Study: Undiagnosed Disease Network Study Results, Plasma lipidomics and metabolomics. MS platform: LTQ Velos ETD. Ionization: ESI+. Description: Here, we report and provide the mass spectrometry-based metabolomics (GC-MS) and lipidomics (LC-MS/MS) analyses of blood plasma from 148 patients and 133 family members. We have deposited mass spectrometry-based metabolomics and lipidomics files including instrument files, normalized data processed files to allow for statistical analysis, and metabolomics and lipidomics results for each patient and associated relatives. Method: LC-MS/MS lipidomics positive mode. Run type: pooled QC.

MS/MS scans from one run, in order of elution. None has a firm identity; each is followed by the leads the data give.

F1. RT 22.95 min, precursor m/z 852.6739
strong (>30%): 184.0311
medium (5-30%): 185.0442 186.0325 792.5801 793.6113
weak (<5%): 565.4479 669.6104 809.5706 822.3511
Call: Tentatively the lipid PC 42:3 (C50H94NO8P, [M+H-H2O]+). What was isolated is the M+2 isotope of that ion. Confidence 0.51.

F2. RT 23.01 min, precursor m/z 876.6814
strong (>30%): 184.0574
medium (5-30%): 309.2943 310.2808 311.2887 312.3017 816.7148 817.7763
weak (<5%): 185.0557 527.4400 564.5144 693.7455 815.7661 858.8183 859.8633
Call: Best ion formula, uncertain: C52H95NO7P+. A better scan would help confirm this.

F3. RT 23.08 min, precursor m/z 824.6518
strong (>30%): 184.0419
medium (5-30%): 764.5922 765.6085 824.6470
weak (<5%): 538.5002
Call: Ion formula C48H91NO7P+; adduct and structure open. A better scan would help confirm this.

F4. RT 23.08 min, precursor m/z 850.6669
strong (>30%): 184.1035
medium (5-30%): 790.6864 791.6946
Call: Best ion formula, uncertain: C50H93NO7P+. Some main peaks are unassigned, so the spectrum may be mixed.

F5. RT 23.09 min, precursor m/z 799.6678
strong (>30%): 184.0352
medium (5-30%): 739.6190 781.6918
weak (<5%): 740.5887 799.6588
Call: Best ion formula, uncertain: C46H92N2O6P+. A better scan would help confirm this.

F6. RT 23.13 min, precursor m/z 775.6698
strong (>30%): 184.0733 [C5H15NO4P+] 652.6003
medium (5-30%): 146.9818 185.0769
weak (<5%): 124.9998 [C2H6O4P+] 612.6083
Call: Tentatively the lipid SM 39:0;O2 (C44H91N2O6P, [M+H]+). Confidence 0.62.

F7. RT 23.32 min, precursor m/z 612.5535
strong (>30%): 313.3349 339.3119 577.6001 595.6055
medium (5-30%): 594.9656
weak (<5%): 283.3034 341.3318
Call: Best ion formula, uncertain: C37H74NO5+.

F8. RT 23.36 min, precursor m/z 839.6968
strong (>30%): 184.0835 [C8H12N2O3+•]
medium (5-30%): 778.6932 779.7135 780.6949 821.7856
weak (<5%): 715.7091 809.8562
Call: Probably SM 44:3;O2, C49H95N2O6P, as [M+H]+. A better scan would help confirm this. Confidence 0.74.

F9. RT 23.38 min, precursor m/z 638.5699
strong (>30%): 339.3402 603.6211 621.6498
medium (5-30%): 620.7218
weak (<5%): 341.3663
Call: Ion formula C39H76NO5+; adduct and structure open. A better scan would help confirm this. Some main peaks are unassigned, so the spectrum may be mixed.

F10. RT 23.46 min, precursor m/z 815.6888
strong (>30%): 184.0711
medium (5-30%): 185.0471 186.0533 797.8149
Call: Best ion formula, uncertain: C47H94N2O6P+. What was isolated is the M+2 isotope of that ion.

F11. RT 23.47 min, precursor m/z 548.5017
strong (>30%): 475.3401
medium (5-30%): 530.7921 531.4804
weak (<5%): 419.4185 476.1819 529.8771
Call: Ion formula C35H66NO3+; adduct and structure open. A better scan would help confirm this. Some main peaks are unassigned, so the spectrum may be mixed.

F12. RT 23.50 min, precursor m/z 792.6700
strong (>30%): 264.2682 [C18H34N+]
medium (5-30%): 252.2687 [C17H34N+] 265.2718 282.2789 [C18H36NO+]
weak (<5%): 612.6080 614.6237 [C42H80NO+] 630.6191
Call: Probably HexCer 42:2;O2, C48H91NO8, as [M+H-H2O]+. Confidence 0.82.

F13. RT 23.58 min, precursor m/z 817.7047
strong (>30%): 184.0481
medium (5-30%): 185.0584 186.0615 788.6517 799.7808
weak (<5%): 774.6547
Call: Best ion formula, uncertain: C47H96N2O6P+. What was isolated is the M+2 isotope of that ion.

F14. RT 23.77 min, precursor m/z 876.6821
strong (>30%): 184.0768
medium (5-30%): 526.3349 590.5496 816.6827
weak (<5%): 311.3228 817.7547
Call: Best ion formula, uncertain: C52H95NO7P+.

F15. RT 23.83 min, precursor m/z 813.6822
strong (>30%): 184.0361 [C4H11NO5P+]
medium (5-30%): 618.7252 651.7516 753.7283 783.5103 784.4443 795.7316
weak (<5%): 504.1036 619.7140 650.7399 689.7077 754.7993
Call: Ion C47H94N2O6P+, likely [M+H]+ of C47H93N2O6P; structure open. Likely class: Sphingolipids. A better scan would help confirm this. Confidence 0.79.
